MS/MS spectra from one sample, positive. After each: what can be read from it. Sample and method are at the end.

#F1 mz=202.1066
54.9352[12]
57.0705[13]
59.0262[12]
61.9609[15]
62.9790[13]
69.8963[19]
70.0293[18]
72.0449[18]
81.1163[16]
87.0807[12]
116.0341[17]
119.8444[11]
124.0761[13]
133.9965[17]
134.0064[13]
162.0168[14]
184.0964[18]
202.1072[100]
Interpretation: The ion is C9H16NO4+. A better scan would help confirm this. Observed at 6.4 min.

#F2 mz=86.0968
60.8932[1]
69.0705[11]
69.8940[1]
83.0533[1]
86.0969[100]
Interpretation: Ion formula probably C5H12N+. Observed at 20.6 min.
Annotated peaks: 86.0969: precursor; 69.0705: C5H9+ (loss of NH3)

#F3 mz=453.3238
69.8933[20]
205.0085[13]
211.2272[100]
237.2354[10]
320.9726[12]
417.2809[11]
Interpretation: The ion is C22H46NO8+. The selected precursor is its M+1 isotope peak. Observed at 2.9 min.

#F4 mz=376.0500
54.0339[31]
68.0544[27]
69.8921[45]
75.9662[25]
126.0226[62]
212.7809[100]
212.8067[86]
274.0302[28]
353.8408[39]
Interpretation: Reads as inorganic or metal-containing ion. Observed at 11.3 min.

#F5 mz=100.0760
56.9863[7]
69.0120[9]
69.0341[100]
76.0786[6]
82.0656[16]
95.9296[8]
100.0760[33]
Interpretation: Precursor loses H2O to 82.0656, CH5N to 69.0341. Observed at 12.6 min.

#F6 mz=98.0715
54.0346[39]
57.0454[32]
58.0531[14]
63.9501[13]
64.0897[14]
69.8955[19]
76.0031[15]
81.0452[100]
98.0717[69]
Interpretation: Precursor loses NH3 to 81.0452. Observed at 1.6 min.

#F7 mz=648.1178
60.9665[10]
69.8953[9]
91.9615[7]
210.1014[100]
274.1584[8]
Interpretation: Tentative formulas, best first: C39H23NO7P+, score 0.22; C20H32N3O17P2+, score 0.09. Observed at 11.3 min.

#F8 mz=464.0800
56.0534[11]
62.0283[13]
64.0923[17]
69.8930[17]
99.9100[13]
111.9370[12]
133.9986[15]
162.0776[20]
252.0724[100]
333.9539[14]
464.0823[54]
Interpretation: [M+H]+ of C14H18N5O11P, probably N(6)-(1,2-dicarboxyethyl)-AMP, O=C(O)CC(Nc1ncnc2c1ncn2C1OC(COP(=O)(O)O)C(O)C1O)C(=O)O. Observed at 14.8 min.
Annotated peaks: 464.0823: precursor; 162.0776: C7H8N5+
Candidates for C14H18N5O11P [M+H]+, with the chance of each: N(6)-(1,2-dicarboxyethyl)-AMP, O=C(O)CC(Nc1ncnc2c1ncn2C1OC(COP(=O)(O)O)C(O)C1O)C(=O)O, p=75%; something else, p=25%

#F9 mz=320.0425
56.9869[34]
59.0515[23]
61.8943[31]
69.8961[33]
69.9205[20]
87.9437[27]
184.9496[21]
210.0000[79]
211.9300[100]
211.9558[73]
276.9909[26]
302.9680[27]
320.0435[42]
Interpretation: Reads as inorganic or metal-containing ion. Observed at 4.3 min.

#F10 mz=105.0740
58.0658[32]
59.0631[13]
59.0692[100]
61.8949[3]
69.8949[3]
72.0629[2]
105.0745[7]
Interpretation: Precursor loses CH2O2 to 59.0692. Observed at 10.2 min.

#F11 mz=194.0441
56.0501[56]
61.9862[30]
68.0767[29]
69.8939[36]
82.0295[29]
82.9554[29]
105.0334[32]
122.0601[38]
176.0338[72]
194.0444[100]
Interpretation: Ion C9H8NO4+, likely [M+H]+ of C9H7NO4; structure open. Observed at 15.6 min.

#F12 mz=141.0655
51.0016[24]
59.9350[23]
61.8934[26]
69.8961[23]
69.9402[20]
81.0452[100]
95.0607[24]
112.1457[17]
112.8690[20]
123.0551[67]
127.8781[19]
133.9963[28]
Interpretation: Ion C6H9N2O2+, likely [M+H]+ of C6H8N2O2; structure open. Much of the strong signal is not assigned to this ion. Observed at 9.1 min.

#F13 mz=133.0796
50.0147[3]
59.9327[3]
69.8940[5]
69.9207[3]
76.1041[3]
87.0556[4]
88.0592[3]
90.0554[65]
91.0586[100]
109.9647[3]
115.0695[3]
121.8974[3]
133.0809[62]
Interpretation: The ion is C4H10N3O2+. The selected precursor is its M+1 isotope peak. Observed at 12.0 min.

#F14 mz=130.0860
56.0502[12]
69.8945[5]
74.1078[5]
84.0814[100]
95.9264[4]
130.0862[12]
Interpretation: Ion C6H12NO2+, likely [M+H]+ of C6H11NO2; structure open. Observed at 22.4 min.
Annotated peaks: 130.0862: precursor; 84.0814: C5H10N+ (loss of CH2O2); 56.0502: C3H6N+ (loss of C3H6O2)
Candidates for C6H11NO2 [M+H]+, with the chance of each: Pipecolic acid, O=C(O)C1CCCCN1, p=27%; something else, p=73%

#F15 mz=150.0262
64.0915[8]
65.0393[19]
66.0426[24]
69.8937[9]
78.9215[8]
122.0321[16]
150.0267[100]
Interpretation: The ion is C8H5O3+. The selected precursor is its M+1 isotope peak. Observed at 3.0 min.

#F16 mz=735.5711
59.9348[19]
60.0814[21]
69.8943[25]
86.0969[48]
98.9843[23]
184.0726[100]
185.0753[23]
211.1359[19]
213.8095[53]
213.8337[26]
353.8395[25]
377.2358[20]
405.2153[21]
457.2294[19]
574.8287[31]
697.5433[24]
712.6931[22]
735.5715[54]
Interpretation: Ion formula probably C40H81NO8P+. The selected precursor is its M+1 isotope peak. Observed at 3.0 min.

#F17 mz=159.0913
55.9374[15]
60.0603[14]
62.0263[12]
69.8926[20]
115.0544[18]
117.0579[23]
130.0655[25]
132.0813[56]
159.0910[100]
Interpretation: Ion C10H11N2+, likely [M+H]+ of C10H10N2; structure open. Observed at 8.4 min.
Annotated peaks: 159.0910: precursor; 132.0813: C9H10N+ (loss of HCN); 130.0655: C9H8N+ (loss of CH3N); 117.0579: C8H7N+•; 115.0544: C9H7+ (loss of CH4N2)
Candidates for C10H10N2 [M+H]+, with the chance of each: 1,2,3,4-tetrahydropyrrolo[2,3-b]indole, c1ccc2c3c([nH]c2c1)NCC3, p=14%; something else, p=86%

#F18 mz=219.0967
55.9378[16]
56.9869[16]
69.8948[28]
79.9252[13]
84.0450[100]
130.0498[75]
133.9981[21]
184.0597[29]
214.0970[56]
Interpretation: Ion C8H15N2O5+, likely [M+H]+ of C8H14N2O5; structure open. Observed at 7.5 min.
Annotated peaks: 184.0597: C8H10NO4+ (loss of H2O + NH3); 130.0498: C5H8NO3+ (loss of C3H7NO2); 84.0450: C4H6NO+ (loss of C4H9NO4)
Candidates for C8H14N2O5 [M+H]+, with the chance of each: Alanine glutamate, CC(N)C(=O)NC(CCC(=O)O)C(=O)O, p=30%; CC(NC(=O)CCC(N)C(=O)O)C(=O)O, p=11%; something else, p=59%

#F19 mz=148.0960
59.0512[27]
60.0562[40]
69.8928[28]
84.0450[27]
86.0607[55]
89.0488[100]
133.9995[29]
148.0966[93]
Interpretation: Ion formula probably C6H14NO3+. Observed at 12.8 min.

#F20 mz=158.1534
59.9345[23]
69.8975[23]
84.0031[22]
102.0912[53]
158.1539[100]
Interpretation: The ion is C9H20NO+. Observed at 3.0 min.

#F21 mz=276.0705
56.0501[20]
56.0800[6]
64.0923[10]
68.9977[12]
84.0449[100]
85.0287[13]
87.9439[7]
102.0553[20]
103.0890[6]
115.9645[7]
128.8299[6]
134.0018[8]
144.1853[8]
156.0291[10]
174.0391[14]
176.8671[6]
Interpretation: Ion formula probably C10H14NO8+. Observed at 15.6 min.
Annotated peaks: 174.0391: C6H8NO5+ (loss of C4H6O3); 156.0291: C6H6NO4+ (loss of C4H8O4); 102.0553: C4H8NO2+ (loss of C6H6O6); 85.0287: C4H5O2+ (loss of C6H9NO6); 84.0449: C4H6NO+ (loss of C6H8O7); 68.9977: C3HO2+; 56.0501: C3H6N+

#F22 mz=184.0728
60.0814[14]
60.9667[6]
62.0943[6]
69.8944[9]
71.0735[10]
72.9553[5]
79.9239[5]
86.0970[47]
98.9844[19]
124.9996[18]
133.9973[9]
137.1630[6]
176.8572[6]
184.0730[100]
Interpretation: The ion is C5H15NO4P+. Observed at 16.5 min.
Annotated peaks: 184.0730: precursor; 124.9996: C2H6O4P+ (loss of C3H9N); 98.9844: H4O4P+ (loss of C5H11N); 86.0970: C5H12N+ (loss of H3PO4); 60.0814: C3H10N+ (loss of C2H5O4P)
Candidates for C5H14NO4P [M]+, with the chance of each: Phosphocholine, C[N+](C)(C)CCOP(=O)([O-])O, p=46%; something else, p=54%

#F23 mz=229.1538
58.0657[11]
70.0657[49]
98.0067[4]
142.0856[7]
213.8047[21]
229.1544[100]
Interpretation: Ion formula probably C11H21N2O3+. Observed at 8.9 min.
Annotated peaks: 229.1544: precursor; 142.0856: C7H12NO2+ (loss of C4H9NO); 70.0657: C4H8N+ (loss of C7H13NO3); 58.0657: C3H8N+ (loss of C8H13NO3)

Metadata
Organism: Mus musculus
Acquired on: Thermo Q Exactive Orbitrap
Study design: Mouse pups with oxygen-induced retinopathy were given L-serine or vehicle by intraperitoneal injection from postnatal day 12 to 16. Retinas were collected at postnatal day 17 for metabolomics to test how serine supplementation changes retinal metabolism.
Run details: dose: 0.6 ug/g body weight; material: retina; treatment: L-serine; time: postnatal day 17; health: oxygen-induced retinopathy; strain: C57BL/6J
Study: Exogenous L-serine supply protects against retinopathy of prematurity in a murine model
